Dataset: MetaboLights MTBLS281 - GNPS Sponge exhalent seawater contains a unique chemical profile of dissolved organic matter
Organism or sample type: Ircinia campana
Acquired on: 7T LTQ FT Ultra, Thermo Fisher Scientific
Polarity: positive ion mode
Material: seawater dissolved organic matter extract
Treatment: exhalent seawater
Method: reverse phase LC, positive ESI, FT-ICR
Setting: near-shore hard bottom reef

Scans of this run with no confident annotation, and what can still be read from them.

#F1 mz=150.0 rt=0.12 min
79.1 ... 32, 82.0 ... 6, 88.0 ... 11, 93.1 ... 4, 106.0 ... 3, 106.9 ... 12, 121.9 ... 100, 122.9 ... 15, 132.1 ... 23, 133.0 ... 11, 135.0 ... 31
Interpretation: Likely inorganic or metal-containing ion.

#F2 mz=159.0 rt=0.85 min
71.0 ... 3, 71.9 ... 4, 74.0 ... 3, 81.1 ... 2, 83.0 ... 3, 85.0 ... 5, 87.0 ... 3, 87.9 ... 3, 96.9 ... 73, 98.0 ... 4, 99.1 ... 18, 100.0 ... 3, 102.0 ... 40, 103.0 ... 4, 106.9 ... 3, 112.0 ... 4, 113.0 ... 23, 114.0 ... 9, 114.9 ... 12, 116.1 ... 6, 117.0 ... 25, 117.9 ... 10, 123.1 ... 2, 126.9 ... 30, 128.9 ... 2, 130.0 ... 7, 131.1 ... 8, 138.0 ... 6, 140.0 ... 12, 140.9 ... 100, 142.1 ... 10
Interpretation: Likely inorganic or metal-containing ion.

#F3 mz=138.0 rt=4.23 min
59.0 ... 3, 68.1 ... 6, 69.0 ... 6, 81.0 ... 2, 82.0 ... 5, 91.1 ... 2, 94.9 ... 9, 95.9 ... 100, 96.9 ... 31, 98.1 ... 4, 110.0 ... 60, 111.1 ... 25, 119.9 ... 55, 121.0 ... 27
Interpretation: Likely inorganic or metal-containing ion.

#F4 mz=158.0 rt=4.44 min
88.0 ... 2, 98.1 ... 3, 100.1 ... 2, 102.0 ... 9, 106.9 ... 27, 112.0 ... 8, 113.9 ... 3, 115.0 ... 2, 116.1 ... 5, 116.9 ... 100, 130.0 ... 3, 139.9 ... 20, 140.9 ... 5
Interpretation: Likely inorganic or metal-containing ion.
